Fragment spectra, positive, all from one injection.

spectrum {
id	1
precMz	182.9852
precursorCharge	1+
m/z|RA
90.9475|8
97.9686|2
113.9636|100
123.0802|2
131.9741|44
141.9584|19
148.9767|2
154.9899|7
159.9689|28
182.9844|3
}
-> Likely inorganic or metal-containing ion. (p = 0.80). RT 4.3 min.

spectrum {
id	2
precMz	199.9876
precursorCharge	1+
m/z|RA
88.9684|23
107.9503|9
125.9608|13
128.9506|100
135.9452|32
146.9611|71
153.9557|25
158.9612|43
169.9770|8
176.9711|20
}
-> Likely inorganic or metal-containing ion. (p = 0.80). RT 4.4 min.

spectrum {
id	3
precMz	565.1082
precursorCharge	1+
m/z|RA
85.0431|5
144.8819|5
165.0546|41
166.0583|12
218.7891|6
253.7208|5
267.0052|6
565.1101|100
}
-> Likely O=C1Oc2cc(O)cc(O)c2C(c2ccc(O)cc2)C1C1C(=O)Oc2cc(O)cc(O)c2C1c1ccc(O)cc1 (C30H22O10, [M+Na]+). Class: Neoflavonoids. This ion alone may not settle the call. (p = 0.72). RT 4.6 min.

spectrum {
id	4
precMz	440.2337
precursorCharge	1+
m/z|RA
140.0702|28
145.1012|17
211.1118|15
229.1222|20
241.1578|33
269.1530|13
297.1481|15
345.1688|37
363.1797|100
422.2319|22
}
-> Low-mass fragments fit 145.1012 C11H13+, 140.0702 C7H10NO2+. No formula scored well. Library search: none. RT 4.9 min.

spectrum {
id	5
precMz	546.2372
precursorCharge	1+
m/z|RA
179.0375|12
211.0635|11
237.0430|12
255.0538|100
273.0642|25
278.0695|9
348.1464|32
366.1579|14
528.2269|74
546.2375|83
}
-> Neutral losses: H2O to 528.2269. No formula scored well. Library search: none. RT 4.9 min.

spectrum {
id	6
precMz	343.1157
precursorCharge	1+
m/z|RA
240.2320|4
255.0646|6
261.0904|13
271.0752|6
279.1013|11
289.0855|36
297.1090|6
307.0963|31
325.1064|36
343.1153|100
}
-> No formula scored well. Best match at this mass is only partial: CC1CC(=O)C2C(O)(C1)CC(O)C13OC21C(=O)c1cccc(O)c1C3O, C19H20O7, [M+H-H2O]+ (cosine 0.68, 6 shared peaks). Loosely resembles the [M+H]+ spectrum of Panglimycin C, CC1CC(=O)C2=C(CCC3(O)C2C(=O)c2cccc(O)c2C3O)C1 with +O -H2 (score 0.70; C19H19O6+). RT 4.9 min.

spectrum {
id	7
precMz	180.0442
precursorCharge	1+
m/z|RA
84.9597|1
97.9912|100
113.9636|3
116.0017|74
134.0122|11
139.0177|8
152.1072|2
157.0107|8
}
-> Likely calcium adduct ion: CaC6H10N3O+. (p = 0.90). RT 5.0 min.

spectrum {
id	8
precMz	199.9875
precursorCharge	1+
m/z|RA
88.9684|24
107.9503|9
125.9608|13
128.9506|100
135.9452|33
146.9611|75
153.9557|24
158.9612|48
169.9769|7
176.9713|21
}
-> Likely inorganic or metal-containing ion. (p = 0.80). RT 5.0 min.

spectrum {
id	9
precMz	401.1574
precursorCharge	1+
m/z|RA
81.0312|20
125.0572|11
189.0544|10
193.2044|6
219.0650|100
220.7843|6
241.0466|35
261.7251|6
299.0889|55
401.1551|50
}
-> Main product ions: 299.0889 C15H16NaO5+, 241.0466 C12H10NaO4+, 219.0650 C12H11O4+, 189.0544 C11H9O3+, 125.0572 C5H10NaO2+, 81.0312 C3H6NaO+. [M+Na]+ of C20H26O7; best candidate, uncertain: COc1cc2oc(=O)ccc2cc1C(OC(=O)CC(C)C)C(O)C(C)(C)O. Class: Coumarins and derivatives. (p = 0.53). RT 5.4 min.
Ranked candidates for C20H26O7 [M+Na]+: 0.53 COc1cc2oc(=O)ccc2cc1C(OC(=O)CC(C)C)C(O)C(C)(C)O; 0.17 COc1cc2oc(=O)ccc2cc1C(O)C(OC(=O)CC(C)C)C(C)(C)O; 0.03 CCC(C)C(=O)OC(C(O)c1cc2ccc(=O)oc2cc1OC)C(C)(C)O; 0.27 other

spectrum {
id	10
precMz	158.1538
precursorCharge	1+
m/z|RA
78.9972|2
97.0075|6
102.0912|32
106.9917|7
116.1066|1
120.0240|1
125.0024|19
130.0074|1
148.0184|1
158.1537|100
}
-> Neutral losses: C4H8 to 102.0912. Ion C9H20NO+, likely [M+H]+ of C9H19NO; structure open. (p = 0.83). RT 5.5 min.

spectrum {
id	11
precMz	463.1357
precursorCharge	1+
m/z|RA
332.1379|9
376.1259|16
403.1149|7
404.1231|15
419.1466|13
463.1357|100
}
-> Neutral losses: CO2 to 419.1466, C2H4O2 to 403.1149. Peaks explained: 419.1466 C23H24NaO6+, 403.1149 C22H20NaO6+. Ion C24H24NaO8+, likely [M+Na]+ of C24H24O8; structure open. (p = 0.98). RT 5.6 min.
Ranked candidates for C24H24O8 [M+Na]+: 0.07 Butyrolactone III, COC(=O)C1(Cc2ccc(O)c(CC3OC3(C)C)c2)OC(=O)C(O)=C1c1ccc(O)cc1; 0.06 Butyrolactone V, COC(=O)C1(Cc2ccc3c(c2)CC(O)C(C)(C)O3)OC(=O)C(O)=C1c1ccc(O)cc1; 0.04 COC(=O)C1(Cc2ccc3c(c2)OC(C(C)(C)O)C3)OC(=O)C(O)=C1c1ccc(O)cc1; 0.83 other

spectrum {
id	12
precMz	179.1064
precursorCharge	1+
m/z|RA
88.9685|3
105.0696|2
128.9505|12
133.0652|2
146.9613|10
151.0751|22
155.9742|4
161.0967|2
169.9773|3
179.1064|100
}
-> Neutral losses: C2H4 to 151.0751, C2H6O to 133.0652. Peaks explained: 161.0967 C11H13O+, 151.0751 C9H11O2+, 133.0652 C9H9O+, 105.0696 C8H9+. Ion C11H15O2+, likely [M+H]+ of C11H14O2; structure open. RT 6.0 min.

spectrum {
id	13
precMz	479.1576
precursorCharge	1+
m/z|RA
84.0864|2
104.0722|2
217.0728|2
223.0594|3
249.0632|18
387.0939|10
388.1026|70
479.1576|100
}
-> Fragment formulas: 387.0939 C20H16N2NaO5+, 249.0632 C13H10N2NaO2+. Ion C27H24N2NaO5+, likely [M+Na]+ of C27H24N2O5; structure open. (p = 0.87). RT 6.0 min.

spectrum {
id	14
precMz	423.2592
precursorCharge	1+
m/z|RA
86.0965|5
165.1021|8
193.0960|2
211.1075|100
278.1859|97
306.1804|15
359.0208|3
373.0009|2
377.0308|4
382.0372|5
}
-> Peaks explained: 306.1804 C16H24N3O3+, 278.1859 C15H24N3O2+, 211.1075 C10H15N2O3+, 165.1021 C9H13N2O+. [M+H]+ of C21H34N4O5; a weak lead is CCc1[nH]c(=O)c(C(C)C)nc1C(=O)NC(CC(C)C)C(=O)NC(C(=O)O)C(C)C or something close to it. Class: Carboxylic acids and derivatives. (p = 0.51). RT 6.1 min.
Ranked candidates for C21H34N4O5 [M+H]+: 0.51 CCc1[nH]c(=O)c(C(C)C)nc1C(=O)NC(CC(C)C)C(=O)NC(C(=O)O)C(C)C; 0.03 CCOC(=O)C(C)NC(=O)C(CC(C)C)NC(=O)c1nc(C(C)C)c(=O)[nH]c1CC (in silico); 0.46 other

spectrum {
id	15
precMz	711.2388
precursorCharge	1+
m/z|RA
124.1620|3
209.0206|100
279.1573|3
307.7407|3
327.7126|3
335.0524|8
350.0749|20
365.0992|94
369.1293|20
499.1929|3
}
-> Ranked ion formulas (unconfirmed): C35H44KO13+ (score 0.23, explains 72%); C38H40NaO12+ (score 0.14, explains 69%). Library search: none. RT 6.1 min.

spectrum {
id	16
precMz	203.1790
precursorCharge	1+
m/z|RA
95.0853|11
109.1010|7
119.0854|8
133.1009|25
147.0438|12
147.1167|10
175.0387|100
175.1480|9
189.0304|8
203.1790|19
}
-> Neutral losses: C4H8 to 147.1167. Ion formula C15H23+; adduct and structure open. This scan alone may not settle the call. RT 6.3 min.

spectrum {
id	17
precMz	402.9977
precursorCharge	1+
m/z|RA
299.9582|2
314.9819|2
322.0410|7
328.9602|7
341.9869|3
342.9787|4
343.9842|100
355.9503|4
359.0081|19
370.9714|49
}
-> Likely inorganic or metal-containing ion. (p = 0.80). RT 6.5 min.

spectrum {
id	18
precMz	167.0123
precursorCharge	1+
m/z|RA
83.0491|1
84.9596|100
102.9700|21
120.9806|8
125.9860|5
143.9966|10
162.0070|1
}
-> Likely inorganic or metal-containing ion. (p = 0.80). RT 6.6 min.

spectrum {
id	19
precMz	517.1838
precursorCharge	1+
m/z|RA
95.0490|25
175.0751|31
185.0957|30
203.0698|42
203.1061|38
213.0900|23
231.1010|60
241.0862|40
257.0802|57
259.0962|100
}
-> Ion formula probably C30H29O8+. This ion alone may not settle the call. (p = 0.77). RT 6.6 min.

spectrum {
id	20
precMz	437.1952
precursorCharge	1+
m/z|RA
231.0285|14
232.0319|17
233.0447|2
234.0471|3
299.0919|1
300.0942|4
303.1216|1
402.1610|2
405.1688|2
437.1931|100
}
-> Neutral losses: CH4O to 405.1688. No formula scored well. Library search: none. RT 6.9 min.

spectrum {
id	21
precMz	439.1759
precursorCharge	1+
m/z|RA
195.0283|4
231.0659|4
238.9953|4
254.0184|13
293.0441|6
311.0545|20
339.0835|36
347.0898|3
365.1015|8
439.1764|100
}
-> Main product ions: 365.1015 C21H17O6+, 311.0545 C17H11O6+. Ion C25H27O7+, likely [M+H]+ of C25H26O7; structure open. RT 7.1 min.

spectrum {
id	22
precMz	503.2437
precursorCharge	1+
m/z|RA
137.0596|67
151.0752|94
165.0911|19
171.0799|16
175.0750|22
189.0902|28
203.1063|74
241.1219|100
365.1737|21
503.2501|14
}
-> Ion formula probably C31H35O6+. (p = 0.59). RT 7.3 min.

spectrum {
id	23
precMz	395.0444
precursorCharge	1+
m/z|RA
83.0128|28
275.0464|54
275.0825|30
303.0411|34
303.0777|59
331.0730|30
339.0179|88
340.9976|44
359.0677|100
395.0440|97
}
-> Neutral losses: HCl to 359.0677. Fragment formulas: 359.0677 C19H16ClO5+, 339.0179 C16H13Cl2O4+, 303.0777 C17H16ClO3+, 275.0464 C15H12ClO3+. [M+H]+ of C19H16Cl2O5; probably Ustin II, CC=C(C)c1c(Cl)c(O)c(C)c2c1Oc1cc(O)c(Cl)c(C)c1C(=O)O2 or a near isomer. Class: Depsides and depsidones. (p = 0.76). RT 7.8 min.
Ranked candidates for C19H16Cl2O5 [M+H]+: 0.23 Ustin II, CC=C(C)c1c(Cl)c(O)c(C)c2c1Oc1cc(O)c(Cl)c(C)c1C(=O)O2; 0.09 4,7-dichlorounguinol, CC=C(C)c1c(Cl)c(O)c(C)c2c1Oc1c(Cl)c(O)cc(C)c1C(=O)O2; 0.68 other

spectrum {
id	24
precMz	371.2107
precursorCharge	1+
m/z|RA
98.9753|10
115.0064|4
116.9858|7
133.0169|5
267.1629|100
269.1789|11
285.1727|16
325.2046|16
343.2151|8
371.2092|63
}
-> Neutral losses: CH2O2 to 325.2046. Ranked ion formulas (unconfirmed): C17H31N4O3S+ (score 0.33, explains 58%). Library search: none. RT 7.9 min.

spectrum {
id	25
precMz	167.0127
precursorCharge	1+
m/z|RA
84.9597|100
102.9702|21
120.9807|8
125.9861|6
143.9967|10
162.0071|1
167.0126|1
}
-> Likely inorganic or metal-containing ion. (p = 0.80). RT 8.1 min.

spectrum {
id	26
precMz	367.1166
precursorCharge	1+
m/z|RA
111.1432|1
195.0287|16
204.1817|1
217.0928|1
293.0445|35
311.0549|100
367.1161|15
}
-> Neutral losses: C4H8 to 311.0549. Main product ions: 311.0549 C17H11O6+, 293.0445 C17H9O5+, 195.0287 C9H7O5+. Ion formula probably C21H19O6+. Class: Isoflavonoids. May be an in-source fragment. (p = 0.86). RT 8.2 min.

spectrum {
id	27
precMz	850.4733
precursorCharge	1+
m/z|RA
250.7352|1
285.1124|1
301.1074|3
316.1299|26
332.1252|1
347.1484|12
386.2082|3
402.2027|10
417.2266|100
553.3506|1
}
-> Likely schisandrin A, COc1cc2c(c(OC)c1OC)-c1c(cc(OC)c(OC)c1OC)CC(C)C(C)C2 (C24H32O6, [2M+NH4]+). This ion alone may not settle the call. (p = 0.83). RT 8.5 min.

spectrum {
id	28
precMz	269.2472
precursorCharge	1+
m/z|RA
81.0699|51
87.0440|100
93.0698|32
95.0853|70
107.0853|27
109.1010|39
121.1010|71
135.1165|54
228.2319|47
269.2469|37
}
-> Ion formula C17H33O2+; adduct and structure open. This scan alone may not settle the call. (p = 0.98). RT 8.8 min.

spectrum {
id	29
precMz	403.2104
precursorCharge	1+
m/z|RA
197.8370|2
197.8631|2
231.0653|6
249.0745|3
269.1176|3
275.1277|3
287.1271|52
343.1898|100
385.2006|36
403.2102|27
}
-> Neutral losses: H2O to 385.2006, C2H4O2 to 343.1898. Main product ions: 343.1898 C21H27O4+, 287.1271 C17H19O4+. [M+H]+ of C23H30O6; a weak lead is CCCCC(CC(=O)O)c1c2c(c(O)c3c1OC(C)C(C)C3=O)C=CC(C)(C)O2 or something close to it. Class: Benzopyrans. (p = 0.52). RT 9.0 min.
Ranked candidates for C23H30O6 [M+H]+: 0.38 CCCCC(CC(=O)O)c1c2c(c(O)c3c1OC(C)C(C)C3=O)C=CC(C)(C)O2; 0.12 CCCCC(CC(=O)O)c1c(O)c2c(c3c1OC(C)(C)C=C3)OC(C)C(C)C2=O; 0.50 other

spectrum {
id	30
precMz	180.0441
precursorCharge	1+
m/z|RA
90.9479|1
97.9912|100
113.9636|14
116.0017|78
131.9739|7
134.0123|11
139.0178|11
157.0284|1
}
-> Likely calcium adduct ion: CaC6H10N3O+. (p = 0.79). RT 9.0 min.

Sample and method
MS platform: Q Exactive
Preparation in this study: NIH natural product mixture, reversed-phase LC-MS/MS on Q Exactive in data-dependent mode, positive mode, with post-column infusion of salt solution or water; triplicate injections.
Treatment: post-column water (control)
Material: NIH natural product standard mixture
Title: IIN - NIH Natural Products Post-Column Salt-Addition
